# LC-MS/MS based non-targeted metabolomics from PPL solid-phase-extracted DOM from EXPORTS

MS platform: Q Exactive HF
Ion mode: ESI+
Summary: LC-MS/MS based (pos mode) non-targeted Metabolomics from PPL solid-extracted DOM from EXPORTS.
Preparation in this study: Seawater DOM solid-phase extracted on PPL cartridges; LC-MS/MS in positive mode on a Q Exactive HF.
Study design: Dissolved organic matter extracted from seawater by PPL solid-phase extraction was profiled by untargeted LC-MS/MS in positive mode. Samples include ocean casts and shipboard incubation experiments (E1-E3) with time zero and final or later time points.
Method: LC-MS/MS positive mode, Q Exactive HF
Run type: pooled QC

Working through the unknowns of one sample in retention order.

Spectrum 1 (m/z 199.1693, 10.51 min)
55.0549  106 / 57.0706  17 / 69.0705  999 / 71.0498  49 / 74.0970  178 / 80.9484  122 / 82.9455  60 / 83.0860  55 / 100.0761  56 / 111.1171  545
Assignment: C12H23O2+; most likely C12H22O2 as [M+H]+. No structure assigned.
Peaks:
111.1171 C8H15+ loss of C4H8O2
83.0860 C6H11+
71.0498 C4H7O+
69.0705 C5H9+
55.0549 C4H7+

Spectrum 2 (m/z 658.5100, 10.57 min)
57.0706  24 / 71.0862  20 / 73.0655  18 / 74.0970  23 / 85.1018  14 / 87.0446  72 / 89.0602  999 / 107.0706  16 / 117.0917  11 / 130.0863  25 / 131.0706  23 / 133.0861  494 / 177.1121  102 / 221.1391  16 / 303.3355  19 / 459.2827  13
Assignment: C33H72NO11+; most likely C33H68O11 as [M+NH4]+. No structure assigned. Class: Organooxygen compounds.
Peaks:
177.1121 C8H17O4+
133.0861 C6H13O3+
89.0602 C4H9O2+
87.0446 C4H7O2+
Ranked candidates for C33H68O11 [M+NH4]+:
C13-Alcohol-10-ethoxylate, CCCCCCCCCCCCCOCCOCCOCCOCCOCCOCCOCCOCCOCCOCCO, p=0.23
CCCCCCCCCCCC(C)OCCOCCOCCOCCOCCOCCOCCOCCOCCOCCO, p=0.20
CC(C)CCCCCCCCCCOCCOCCOCCOCCOCCOCCOCCOCCOCCOCCO, p=0.05
something else, p=0.52

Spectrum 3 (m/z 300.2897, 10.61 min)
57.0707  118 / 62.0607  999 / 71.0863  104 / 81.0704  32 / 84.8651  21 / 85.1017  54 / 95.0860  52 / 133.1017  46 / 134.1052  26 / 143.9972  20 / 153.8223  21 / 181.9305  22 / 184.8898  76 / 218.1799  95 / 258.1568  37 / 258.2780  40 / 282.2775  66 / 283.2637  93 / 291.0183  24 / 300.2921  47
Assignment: [M+H]+ of C18H37NO2; probably Palmitoylethanolamide, CCCCCCCCCCCCCCCC(=O)NCCO or a near isomer. Class: Organonitrogen compounds.
Peaks:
300.2921 C18H38NO2+ (precursor)
283.2637 C18H35O2+ loss of NH3
133.1017 C10H13+
95.0860 C7H11+
85.1017 C6H13+
71.0863 C5H11+
62.0607 C2H8NO+
57.0707 C4H9+
Ranked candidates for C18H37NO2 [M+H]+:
Palmitoylethanolamide, CCCCCCCCCCCCCCCC(=O)NCCO, p=0.85
something else, p=0.15

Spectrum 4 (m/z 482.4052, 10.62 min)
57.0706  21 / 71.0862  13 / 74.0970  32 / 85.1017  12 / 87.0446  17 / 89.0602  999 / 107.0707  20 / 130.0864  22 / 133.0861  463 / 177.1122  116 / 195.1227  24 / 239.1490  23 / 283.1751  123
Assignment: C25H56NO7+; most likely C25H52O7 as [M+NH4]+. No structure assigned. Class: Organooxygen compounds.
Peaks:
283.1751 C12H27O7+
Ranked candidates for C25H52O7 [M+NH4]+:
CCCCCCCCCCCCCOCCOCCOCCOCCOCCOCCO, p=0.27
CCCCCCCCCCCC(C)OCCOCCOCCOCCOCCOCCO (in silico), p=0.08
something else, p=0.65

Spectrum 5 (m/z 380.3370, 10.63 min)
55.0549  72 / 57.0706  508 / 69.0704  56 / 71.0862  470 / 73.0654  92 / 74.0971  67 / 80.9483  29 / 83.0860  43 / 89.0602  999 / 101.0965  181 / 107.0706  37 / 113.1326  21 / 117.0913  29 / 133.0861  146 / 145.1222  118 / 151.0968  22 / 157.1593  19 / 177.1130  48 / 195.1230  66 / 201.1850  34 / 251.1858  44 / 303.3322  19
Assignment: [M+NH4]+ of C20H42O5; probably 3,6,9,12-Tetraoxatetracosan-1-ol, CCCCCCCCCCCCOCCOCCOCCOCCO or a near isomer. Class: Organooxygen compounds.
Peaks:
251.1858 C12H27O5+
195.1230 C8H19O5+
145.1222 C8H17O2+
101.0965 C6H13O+
83.0860 C6H11+
73.0654 C4H9O+
71.0862 C5H11+
69.0704 C5H9+
57.0706 C4H9+
55.0549 C4H7+
Ranked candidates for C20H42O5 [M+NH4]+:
3,6,9,12-Tetraoxatetracosan-1-ol, CCCCCCCCCCCCOCCOCCOCCOCCO, p=0.77
2-[2-[2-[2-(5-methylundecoxy)ethoxy]ethoxy]ethoxy]ethanol, CCCCCCC(C)CCCCOCCOCCOCCOCCO, p=0.05
something else, p=0.18

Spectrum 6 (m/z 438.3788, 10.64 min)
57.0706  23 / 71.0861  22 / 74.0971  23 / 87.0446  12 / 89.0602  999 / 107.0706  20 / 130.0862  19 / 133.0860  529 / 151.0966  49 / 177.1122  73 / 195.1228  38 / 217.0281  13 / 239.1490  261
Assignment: C23H52NO6+; most likely C23H48O6 as [M+NH4]+. No structure assigned. Class: Organooxygen compounds.
Peaks:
239.1490 C10H23O6+
151.0966 C6H15O4+
Ranked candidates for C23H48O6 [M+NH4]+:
2-[2-[2-[2-(2-tridecoxyethoxy)ethoxy]ethoxy]ethoxy]ethanol, CCCCCCCCCCCCCOCCOCCOCCOCCOCCO, p=0.20
CCCCCCCCCCCC(C)OCCOCCOCCOCCOCCO (in silico), p=0.11
something else, p=0.69

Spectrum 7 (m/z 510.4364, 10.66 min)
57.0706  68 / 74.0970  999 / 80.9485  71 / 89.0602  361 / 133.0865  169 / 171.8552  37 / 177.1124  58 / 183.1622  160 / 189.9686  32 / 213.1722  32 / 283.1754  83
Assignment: Ion formula probably C27H60NO7+.
Peaks:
283.1754 C12H27O7+
57.0706 C4H9+

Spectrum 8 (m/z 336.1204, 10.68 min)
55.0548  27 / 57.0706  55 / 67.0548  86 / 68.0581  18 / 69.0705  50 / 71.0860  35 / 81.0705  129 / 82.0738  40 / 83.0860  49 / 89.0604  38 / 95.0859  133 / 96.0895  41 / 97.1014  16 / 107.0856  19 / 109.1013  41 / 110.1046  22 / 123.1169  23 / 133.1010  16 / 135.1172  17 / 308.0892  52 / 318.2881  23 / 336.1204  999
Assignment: Losses from the precursor: C2H4 to 308.0892. By mass alone: 135.1172 C10H15+, 123.1169 C9H15+, 109.1013 C8H13+, 107.0856 C8H11+, 97.1014 C7H13+, 95.0859 C7H11+, 89.0604 C4H9O2+, 83.0860 C6H11+, 81.0705 C6H9+, 71.0860 C5H11+, 69.0705 C5H9+, 67.0548 C5H7+, 55.0548 C4H7+. Formula: undetermined. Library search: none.

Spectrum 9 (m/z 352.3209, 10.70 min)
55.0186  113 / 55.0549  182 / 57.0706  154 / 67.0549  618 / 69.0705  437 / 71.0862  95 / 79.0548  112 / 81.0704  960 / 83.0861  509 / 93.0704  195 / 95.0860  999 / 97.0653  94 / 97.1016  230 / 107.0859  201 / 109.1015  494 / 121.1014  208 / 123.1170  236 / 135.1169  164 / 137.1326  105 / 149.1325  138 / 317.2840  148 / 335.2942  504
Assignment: A weak lead: FA 22:3, C22H38O2, [M+NH4]+.
Peaks:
317.2840 C22H37O+ loss of H2O + NH3
149.1325 C11H17+
137.1326 C10H17+
135.1169 C10H15+
123.1170 C9H15+
121.1014 C9H13+
109.1015 C8H13+
107.0859 C8H11+
97.1016 C7H13+
97.0653 C6H9O+
95.0860 C7H11+
93.0704 C7H9+
83.0861 C6H11+
81.0704 C6H9+
79.0548 C6H7+
71.0862 C5H11+
69.0705 C5H9+
67.0549 C5H7+
57.0706 C4H9+
55.0549 C4H7+
55.0186 C3H3O+

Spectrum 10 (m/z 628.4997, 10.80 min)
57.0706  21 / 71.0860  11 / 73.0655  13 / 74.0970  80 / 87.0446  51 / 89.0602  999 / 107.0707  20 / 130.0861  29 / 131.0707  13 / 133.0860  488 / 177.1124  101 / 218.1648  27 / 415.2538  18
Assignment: Tentatively CCCCCCCCCCCCCCOCCOCCOCCOCCOCCOCCOCCOCCOCCO or a related isomer (C32H66O10, [M+NH4]+). Class: Organooxygen compounds.
Peaks:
177.1124 C8H17O4+
133.0860 C6H13O3+
89.0602 C4H9O2+
87.0446 C4H7O2+
Ranked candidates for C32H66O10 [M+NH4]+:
CCCCCCCCCCCCCCOCCOCCOCCOCCOCCOCCOCCOCCOCCO, p=0.65
something else, p=0.35

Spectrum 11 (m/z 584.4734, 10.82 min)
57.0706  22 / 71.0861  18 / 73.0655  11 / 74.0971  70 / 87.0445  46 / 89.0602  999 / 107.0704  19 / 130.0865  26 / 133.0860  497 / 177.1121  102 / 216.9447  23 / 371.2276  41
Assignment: Tentatively CCCCCCCCCCCCCCOCCOCCOCCOCCOCCOCCOCCOCCO or a related isomer (C30H62O9, [M+NH4]+). Class: Organooxygen compounds.
Peaks:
371.2276 C16H35O9+
177.1121 C8H17O4+
133.0860 C6H13O3+
89.0602 C4H9O2+
87.0445 C4H7O2+
Ranked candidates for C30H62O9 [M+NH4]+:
CCCCCCCCCCCCCCOCCOCCOCCOCCOCCOCCOCCOCCO, p=0.60
something else, p=0.40

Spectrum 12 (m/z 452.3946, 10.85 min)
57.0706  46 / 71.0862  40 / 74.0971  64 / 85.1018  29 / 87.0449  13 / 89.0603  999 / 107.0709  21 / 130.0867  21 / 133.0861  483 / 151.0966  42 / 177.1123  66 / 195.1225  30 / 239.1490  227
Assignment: [M+NH4]+ of C24H50O6; probably CCCCCCCCCCCCCCOCCOCCOCCOCCOCCO or a near isomer. Class: Organooxygen compounds.
Peaks:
239.1490 C10H23O6+
151.0966 C6H15O4+
71.0862 C5H11+
57.0706 C4H9+
Ranked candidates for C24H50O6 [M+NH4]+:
CCCCCCCCCCCCCCOCCOCCOCCOCCOCCO, p=0.74
something else, p=0.26

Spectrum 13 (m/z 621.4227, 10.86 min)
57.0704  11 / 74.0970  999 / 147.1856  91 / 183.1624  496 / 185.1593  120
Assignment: By mass alone: 74.0970 C4H12N+. Ranked ion formulas (unconfirmed): C33H57N4O7+, score 0.08. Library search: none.

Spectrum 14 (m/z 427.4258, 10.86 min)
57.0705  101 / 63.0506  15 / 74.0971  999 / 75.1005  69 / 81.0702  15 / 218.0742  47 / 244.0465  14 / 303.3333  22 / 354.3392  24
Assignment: Ion formula probably C26H55N2O2+. This scan alone may not settle the call.
Peaks:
74.0971 C4H12N+
57.0705 C4H9+

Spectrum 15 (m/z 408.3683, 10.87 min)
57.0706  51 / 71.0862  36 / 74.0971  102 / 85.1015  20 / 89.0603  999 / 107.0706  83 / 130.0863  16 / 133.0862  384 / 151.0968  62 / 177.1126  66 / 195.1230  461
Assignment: Tentatively 2-[2-[2-(2-tetradecoxyethoxy)ethoxy]ethoxy]ethanol, CCCCCCCCCCCCCCOCCOCCOCCOCCO or a related isomer (C22H46O5, [M+NH4]+). Class: Organooxygen compounds.
Peaks:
195.1230 C8H19O5+
151.0968 C6H15O4+
107.0706 C4H11O3+
57.0706 C4H9+
Ranked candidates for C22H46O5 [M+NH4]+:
2-[2-[2-(2-tetradecoxyethoxy)ethoxy]ethoxy]ethanol, CCCCCCCCCCCCCCOCCOCCOCCOCCO, p=0.65
something else, p=0.35

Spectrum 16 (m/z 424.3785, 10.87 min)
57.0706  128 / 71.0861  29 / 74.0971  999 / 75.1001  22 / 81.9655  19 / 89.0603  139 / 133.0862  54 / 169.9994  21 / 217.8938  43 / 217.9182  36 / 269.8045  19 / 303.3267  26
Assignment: Ion formula probably C26H50NO3+.
Peaks:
74.0971 C4H12N+
57.0706 C4H9+

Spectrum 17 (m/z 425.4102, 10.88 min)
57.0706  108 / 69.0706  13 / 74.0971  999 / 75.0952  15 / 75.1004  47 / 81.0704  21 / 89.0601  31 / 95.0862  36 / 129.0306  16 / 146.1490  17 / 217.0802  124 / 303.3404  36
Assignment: Ranked ion formulas (unconfirmed): C26H53N2O2+, score 0.76. If right, neutral C26H52N2O2, [M+H]+. If C26H53N2O2+: fragment formulas: 74.0971 C4H12N+, 57.0706 C4H9+. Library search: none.

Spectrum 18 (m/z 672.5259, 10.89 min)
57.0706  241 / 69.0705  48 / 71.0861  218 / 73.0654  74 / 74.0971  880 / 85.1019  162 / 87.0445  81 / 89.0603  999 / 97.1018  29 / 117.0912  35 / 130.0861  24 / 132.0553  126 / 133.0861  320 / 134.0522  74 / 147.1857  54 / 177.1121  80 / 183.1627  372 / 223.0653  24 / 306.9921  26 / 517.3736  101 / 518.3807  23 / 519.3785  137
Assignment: Ion formula probably C34H74NO11+. Class: Organooxygen compounds.
Peaks:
177.1121 C8H17O4+
133.0861 C6H13O3+
89.0603 C4H9O2+
87.0445 C4H7O2+
85.1019 C6H13+
73.0654 C4H9O+
71.0861 C5H11+
69.0705 C5H9+
57.0706 C4H9+

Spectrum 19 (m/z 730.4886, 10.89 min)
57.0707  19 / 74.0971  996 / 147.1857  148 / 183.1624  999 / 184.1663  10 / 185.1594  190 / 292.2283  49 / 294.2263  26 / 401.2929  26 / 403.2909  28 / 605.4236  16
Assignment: Ranked ion formulas (unconfirmed): C42H68NO9+, score 0.52. If right, neutral C42H67NO9, [M+H]+. If C42H68NO9+: main product ions: 292.2283 C18H30NO2+, 74.0971 C4H12N+. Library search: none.

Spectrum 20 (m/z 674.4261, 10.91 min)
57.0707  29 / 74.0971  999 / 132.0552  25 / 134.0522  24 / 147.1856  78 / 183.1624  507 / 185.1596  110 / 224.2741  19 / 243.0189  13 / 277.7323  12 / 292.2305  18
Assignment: By mass alone: 74.0971 C4H12N+. Ranked ion formulas (unconfirmed): C38H60NO9+, score 0.31. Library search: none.

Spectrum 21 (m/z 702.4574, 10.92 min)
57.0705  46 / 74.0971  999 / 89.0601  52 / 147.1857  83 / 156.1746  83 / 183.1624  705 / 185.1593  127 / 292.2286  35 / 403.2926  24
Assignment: Ion formula probably C40H64NO9+. This ion alone may not settle the call.
Peaks:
156.1746 C10H22N+
74.0971 C4H12N+
57.0705 C4H9+

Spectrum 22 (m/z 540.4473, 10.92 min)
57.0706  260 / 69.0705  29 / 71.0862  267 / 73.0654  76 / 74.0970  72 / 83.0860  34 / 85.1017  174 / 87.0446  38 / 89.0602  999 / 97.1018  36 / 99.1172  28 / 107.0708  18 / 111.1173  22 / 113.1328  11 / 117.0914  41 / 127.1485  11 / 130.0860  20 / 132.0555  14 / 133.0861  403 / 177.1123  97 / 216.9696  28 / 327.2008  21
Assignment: Tentatively CCCCCCCCCCCCCCOCCOCCOCCOCCOCCOCCOCCO or a related isomer (C28H58O8, [M+NH4]+). Class: Organooxygen compounds.
Peaks:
117.0914 C6H13O2+
85.1017 C6H13+
73.0654 C4H9O+
71.0862 C5H11+
57.0706 C4H9+
Ranked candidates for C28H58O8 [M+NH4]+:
CCCCCCCCCCCCCCOCCOCCOCCOCCOCCOCCOCCO, p=0.61
something else, p=0.39
